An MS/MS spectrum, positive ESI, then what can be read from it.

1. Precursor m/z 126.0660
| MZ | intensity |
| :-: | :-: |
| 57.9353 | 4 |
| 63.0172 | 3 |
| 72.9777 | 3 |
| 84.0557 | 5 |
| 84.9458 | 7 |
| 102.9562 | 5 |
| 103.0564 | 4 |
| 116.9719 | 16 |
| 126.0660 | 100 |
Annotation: The ion is C5H8N3O+. A better scan would help confirm this. RT = 674 s

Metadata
Sample origin: Rattus norvegicus
Instrument: Q Exactive
Setting: site NY
Method: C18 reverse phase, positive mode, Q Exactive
Extract: 50% MeOH
Material: cecum
Study: CMI - SEED - Cecum Metabolomics
